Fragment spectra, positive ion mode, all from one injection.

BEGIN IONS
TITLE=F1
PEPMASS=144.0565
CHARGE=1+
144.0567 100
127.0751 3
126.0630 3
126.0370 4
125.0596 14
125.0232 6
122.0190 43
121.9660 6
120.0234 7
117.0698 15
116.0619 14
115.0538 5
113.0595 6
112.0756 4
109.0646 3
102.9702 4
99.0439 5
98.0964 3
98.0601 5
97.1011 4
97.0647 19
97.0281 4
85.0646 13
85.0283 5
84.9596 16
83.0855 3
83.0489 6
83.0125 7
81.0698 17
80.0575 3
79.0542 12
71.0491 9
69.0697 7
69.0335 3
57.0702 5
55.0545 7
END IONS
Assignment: Precursor loses CO to 116.0619. By mass alone: 115.0538 C9H7+, 83.0855 C6H11+, 81.0698 C6H9+, 79.0542 C6H7+, 69.0697 C5H9+, 69.0335 C4H5O+, 57.0702 C4H9+, 55.0545 C4H7+. It comes off at 1.1 min.

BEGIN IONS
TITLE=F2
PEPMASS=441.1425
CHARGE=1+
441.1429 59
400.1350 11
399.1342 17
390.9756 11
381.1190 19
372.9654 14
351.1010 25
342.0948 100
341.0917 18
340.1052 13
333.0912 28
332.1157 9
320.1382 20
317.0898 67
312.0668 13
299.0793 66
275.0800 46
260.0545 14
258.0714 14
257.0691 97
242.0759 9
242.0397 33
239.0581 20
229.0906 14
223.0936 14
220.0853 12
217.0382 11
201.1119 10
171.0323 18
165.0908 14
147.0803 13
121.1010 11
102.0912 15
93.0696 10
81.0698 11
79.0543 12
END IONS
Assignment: By mass alone: 165.0908 C10H13O2+, 121.1010 C9H13+, 102.0912 C5H12NO+, 93.0696 C7H9+, 81.0698 C6H9+, 79.0543 C6H7+. It comes off at 1.4 min.

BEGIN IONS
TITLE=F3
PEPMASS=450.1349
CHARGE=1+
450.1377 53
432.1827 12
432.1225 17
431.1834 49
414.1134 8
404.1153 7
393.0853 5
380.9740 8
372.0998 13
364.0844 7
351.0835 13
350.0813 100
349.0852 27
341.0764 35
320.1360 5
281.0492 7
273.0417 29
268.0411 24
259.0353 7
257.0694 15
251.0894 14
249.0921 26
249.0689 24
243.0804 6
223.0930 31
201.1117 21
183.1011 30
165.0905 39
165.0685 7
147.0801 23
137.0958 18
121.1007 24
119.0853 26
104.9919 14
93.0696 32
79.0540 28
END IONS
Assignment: By mass alone: 137.0958 C9H13O+, 121.1007 C9H13+, 119.0853 C9H11+, 93.0696 C7H9+, 79.0540 C6H7+. It comes off at 1.5 min.

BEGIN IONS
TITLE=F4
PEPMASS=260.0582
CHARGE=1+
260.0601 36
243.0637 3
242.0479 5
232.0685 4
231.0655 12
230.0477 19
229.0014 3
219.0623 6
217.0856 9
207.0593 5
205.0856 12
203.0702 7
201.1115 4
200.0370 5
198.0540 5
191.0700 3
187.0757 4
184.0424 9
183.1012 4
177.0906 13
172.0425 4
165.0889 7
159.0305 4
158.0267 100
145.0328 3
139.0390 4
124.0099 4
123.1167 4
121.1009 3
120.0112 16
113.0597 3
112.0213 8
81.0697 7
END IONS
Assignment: Likely formula C10H13NO5S ([M+H]+, ion C10H14NO5S+). Likely class: Carboxylic acids and derivatives. It comes off at 1.8 min.
Peaks:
- 81.0697: C6H9+ (loss of C4H5NO5S)
- 112.0213: C5H6NS+ (loss of C5H8O5)
- 120.0112: C3H6NO2S+ (loss of C7H8O3)
- 158.0267: C6H8NO2S+ (loss of C4H6O3)
- 172.0425: C7H10NO2S+ (loss of C3H4O3)
- 184.0424: C8H10NO2S+ (loss of C2H4O3)
- 200.0370: C8H10NO3S+ (loss of C2H4O2)
- 230.0477: C9H12NO4S+ (loss of CH2O)
- 242.0479: C10H12NO4S+ (loss of H2O)
- 260.0601: precursor

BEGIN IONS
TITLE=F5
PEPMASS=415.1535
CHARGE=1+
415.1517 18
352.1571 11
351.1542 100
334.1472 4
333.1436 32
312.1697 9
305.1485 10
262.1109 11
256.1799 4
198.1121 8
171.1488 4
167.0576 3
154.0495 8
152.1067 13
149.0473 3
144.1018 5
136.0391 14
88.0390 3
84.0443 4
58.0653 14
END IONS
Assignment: By mass alone: 154.0495 C7H8NO3+, 152.1067 C9H14NO+, 144.1018 C7H14NO2+, 58.0653 C3H8N+. It comes off at 2.6 min.

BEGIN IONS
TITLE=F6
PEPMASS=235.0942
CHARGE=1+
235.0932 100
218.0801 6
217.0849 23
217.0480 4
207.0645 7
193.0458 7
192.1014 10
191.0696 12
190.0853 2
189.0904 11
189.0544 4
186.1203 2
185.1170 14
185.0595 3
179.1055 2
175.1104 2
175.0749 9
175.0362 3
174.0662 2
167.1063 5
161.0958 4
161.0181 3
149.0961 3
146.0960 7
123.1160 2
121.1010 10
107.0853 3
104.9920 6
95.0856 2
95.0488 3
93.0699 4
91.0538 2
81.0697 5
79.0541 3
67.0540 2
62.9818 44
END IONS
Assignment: Ion formula probably C11H16NaO4+. Another ion of the same compound would help confirm this. It comes off at 2.7 min.

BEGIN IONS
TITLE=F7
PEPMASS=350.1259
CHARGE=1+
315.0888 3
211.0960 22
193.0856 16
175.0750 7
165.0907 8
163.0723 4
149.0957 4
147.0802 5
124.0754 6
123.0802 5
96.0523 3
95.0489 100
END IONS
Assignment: Ion formula probably C17H21ClN3O3+. It comes off at 3.4 min.
Peaks:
- 95.0489: C6H7O+
- 123.0802: C8H11O+
- 124.0754: C7H10NO+
- 147.0802: C10H11O+
- 149.0957: C10H13O+
- 165.0907: C10H13O2+ (loss of C7H8ClN3O)
- 175.0750: C11H11O2+ (loss of C6H10ClN3O)
- 193.0856: C11H13O3+ (loss of C6H8ClN3)

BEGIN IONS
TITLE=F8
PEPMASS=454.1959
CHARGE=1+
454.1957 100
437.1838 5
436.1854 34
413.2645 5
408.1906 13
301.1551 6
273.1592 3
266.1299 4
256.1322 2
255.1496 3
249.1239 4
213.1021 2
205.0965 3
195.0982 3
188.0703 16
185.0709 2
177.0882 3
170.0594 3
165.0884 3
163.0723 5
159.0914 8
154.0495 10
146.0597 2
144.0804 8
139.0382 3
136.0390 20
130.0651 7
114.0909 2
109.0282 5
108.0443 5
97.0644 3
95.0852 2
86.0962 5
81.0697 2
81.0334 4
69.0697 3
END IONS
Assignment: Likely formula C24H27N3O6 ([M+H]+, ion C24H28N3O6+). It comes off at 3.8 min.
Peaks:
- 69.0697: C5H9+
- 81.0334: C5H5O+
- 81.0697: C6H9+
- 86.0962: C5H12N+
- 95.0852: C7H11+
- 97.0644: C6H9O+
- 108.0443: C6H6NO+
- 109.0282: C6H5O2+
- 114.0909: C6H12NO+
- 130.0651: C9H8N+
- 136.0390: C7H6NO2+
- 139.0382: C7H7O3+
- 144.0804: C10H10N+
- 146.0597: C9H8NO+
- 154.0495: C7H8NO3+
- 159.0914: C10H11N2+
- 170.0594: C11H8NO+
- 185.0709: C11H9N2O+
- 188.0703: C11H10NO2+
- 205.0965: C11H13N2O2+
- 213.1021: C13H13N2O+
- 255.1496: C16H19N2O+ (loss of C8H9NO5)
- 256.1322: C16H18NO2+ (loss of C8H10N2O4)
- 266.1299: C18H18O2+•
- 273.1592: C16H21N2O2+ (loss of C8H7NO4)
- 408.1906: C23H26N3O4+ (loss of CH2O2)
- 436.1854: C24H26N3O5+ (loss of H2O)
- 454.1957: precursor

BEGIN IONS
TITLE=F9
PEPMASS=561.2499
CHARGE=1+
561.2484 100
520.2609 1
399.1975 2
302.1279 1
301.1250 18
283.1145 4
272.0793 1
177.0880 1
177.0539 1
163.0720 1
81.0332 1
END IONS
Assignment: Ion formula probably C24H42NaO13+. It comes off at 4.3 min.
Possible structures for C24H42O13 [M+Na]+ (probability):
- CC(O)C(C)C(=O)OCC1OC(OC2OC(COC(=O)C(C)C(C)O)C(C)C(O)C2O)C(O)C(O)C1C, p=0.12
- CCCCCC(=O)OCC1OC(OC2OC(COC(=O)CCCCC)C(O)C(O)C2O)C(O)C(O)C1O, p=0.04
- CCCCCC(=O)OC1C(O)OC(COC2OC(CO)C(OC(=O)CCCCC)C(O)C2O)C(O)C1O, p=0.04
- not listed, p=0.80
Peaks:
- 81.0332: C5H5O+
- 163.0720: C8H12NaO2+
- 177.0539: C10H9O3+
- 283.1145: C12H20NaO6+
- 301.1250: C12H22NaO7+
- 399.1975: C18H32NaO8+ (loss of C6H10O5)
- 561.2484: precursor

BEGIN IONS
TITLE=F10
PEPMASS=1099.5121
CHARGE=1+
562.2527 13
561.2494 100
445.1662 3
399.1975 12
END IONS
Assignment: The ion is C48H84NaO26+. Another ion of the same compound would help confirm this. Much of the strong signal is not assigned to this ion. It comes off at 4.7 min.

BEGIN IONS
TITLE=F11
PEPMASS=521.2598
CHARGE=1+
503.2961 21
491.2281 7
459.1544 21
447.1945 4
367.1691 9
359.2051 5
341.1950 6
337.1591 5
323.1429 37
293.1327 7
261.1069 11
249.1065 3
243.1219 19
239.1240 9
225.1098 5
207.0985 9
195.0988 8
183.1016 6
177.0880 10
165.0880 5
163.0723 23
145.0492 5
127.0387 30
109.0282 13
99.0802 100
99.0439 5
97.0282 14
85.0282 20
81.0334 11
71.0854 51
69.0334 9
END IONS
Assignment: By mass alone: 145.0492 C6H9O4+, 127.0387 C6H7O3+, 109.0282 C6H5O2+, 99.0802 C6H11O+, 97.0282 C5H5O2+, 85.0282 C4H5O2+, 81.0334 C5H5O+, 71.0854 C5H11+, 69.0334 C4H5O+. It comes off at 4.7 min.

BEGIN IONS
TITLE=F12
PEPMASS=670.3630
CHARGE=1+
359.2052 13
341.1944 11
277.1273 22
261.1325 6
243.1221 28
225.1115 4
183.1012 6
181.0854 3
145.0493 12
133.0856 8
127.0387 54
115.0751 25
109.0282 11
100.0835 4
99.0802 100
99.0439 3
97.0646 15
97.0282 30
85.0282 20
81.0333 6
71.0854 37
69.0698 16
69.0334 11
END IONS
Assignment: By mass alone: 145.0493 C6H9O4+, 133.0856 C6H13O3+, 127.0387 C6H7O3+, 115.0751 C6H11O2+, 109.0282 C6H5O2+, 99.0802 C6H11O+, 97.0646 C6H9O+, 97.0282 C5H5O2+, 85.0282 C4H5O2+, 81.0333 C5H5O+, 71.0854 C5H11+, 69.0698 C5H9+, 69.0334 C4H5O+. It comes off at 5.3 min.

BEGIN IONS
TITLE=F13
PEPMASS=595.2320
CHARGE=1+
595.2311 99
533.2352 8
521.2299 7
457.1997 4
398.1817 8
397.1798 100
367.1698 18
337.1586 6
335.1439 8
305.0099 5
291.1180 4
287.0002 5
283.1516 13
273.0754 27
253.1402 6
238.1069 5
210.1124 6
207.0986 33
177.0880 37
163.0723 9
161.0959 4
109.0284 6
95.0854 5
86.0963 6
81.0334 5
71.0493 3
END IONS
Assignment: By mass alone: 109.0284 C6H5O2+, 86.0963 C5H12N+, 81.0334 C5H5O+. It comes off at 5.3 min.

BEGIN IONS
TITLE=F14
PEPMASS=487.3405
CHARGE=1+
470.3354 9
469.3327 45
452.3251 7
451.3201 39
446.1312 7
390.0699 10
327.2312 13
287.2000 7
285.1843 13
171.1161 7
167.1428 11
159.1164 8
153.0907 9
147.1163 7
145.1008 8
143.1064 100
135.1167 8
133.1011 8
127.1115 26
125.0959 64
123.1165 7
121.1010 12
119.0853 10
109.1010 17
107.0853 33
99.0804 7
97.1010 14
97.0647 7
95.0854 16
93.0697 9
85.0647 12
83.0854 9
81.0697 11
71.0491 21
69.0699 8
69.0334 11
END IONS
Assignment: Likely formula C30H46O5 ([M+H]+, ion C30H47O5+). It comes off at 5.4 min.
Peaks:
- 69.0334: C4H5O+
- 69.0699: C5H9+
- 71.0491: C4H7O+
- 81.0697: C6H9+
- 83.0854: C6H11+
- 85.0647: C5H9O+
- 93.0697: C7H9+
- 95.0854: C7H11+
- 97.0647: C6H9O+
- 97.1010: C7H13+
- 99.0804: C6H11O+
- 107.0853: C8H11+
- 109.1010: C8H13+
- 119.0853: C9H11+
- 121.1010: C9H13+
- 123.1165: C9H15+
- 125.0959: C8H13O+
- 127.1115: C8H15O+
- 133.1011: C10H13+
- 135.1167: C10H15+
- 143.1064: C8H15O2+
- 145.1008: C11H13+
- 147.1163: C11H15+
- 153.0907: C9H13O2+
- 159.1164: C12H15+
- 167.1428: C11H19O+
- 171.1161: C13H15+
- 285.1843: C19H25O2+
- 287.2000: C19H27O2+
- 327.2312: C22H31O2+ (loss of C8H16O3)
- 451.3201: C30H43O3+ (loss of 2 H2O)

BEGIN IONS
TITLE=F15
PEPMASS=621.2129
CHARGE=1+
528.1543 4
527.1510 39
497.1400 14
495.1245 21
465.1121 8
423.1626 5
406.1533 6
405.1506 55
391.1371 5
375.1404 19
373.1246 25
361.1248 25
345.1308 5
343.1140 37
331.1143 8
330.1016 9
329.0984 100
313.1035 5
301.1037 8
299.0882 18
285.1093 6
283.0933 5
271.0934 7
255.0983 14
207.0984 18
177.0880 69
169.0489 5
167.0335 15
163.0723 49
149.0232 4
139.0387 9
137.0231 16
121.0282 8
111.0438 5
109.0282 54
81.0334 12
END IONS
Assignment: By mass alone: 139.0387 C7H7O3+, 111.0438 C6H7O2+, 109.0282 C6H5O2+, 81.0334 C5H5O+. It comes off at 5.6 min.

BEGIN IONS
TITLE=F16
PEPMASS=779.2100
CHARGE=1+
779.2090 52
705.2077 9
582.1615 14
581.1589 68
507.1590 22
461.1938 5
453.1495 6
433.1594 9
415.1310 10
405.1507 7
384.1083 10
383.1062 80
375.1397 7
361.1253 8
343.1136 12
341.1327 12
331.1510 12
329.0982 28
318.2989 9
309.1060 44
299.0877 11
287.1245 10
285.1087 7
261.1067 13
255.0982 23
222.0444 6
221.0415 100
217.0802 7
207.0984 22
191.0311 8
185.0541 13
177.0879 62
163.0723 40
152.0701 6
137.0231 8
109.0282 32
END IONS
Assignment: By mass alone: 152.0701 C8H10NO2+, 109.0282 C6H5O2+. It comes off at 5.9 min.

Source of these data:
Sample origin: Alternaria
Mass spectrometer: Q Exactive
This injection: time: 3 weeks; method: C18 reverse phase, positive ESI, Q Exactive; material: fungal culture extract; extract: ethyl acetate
Data set: Chemical and Genetic Fungal Diversity
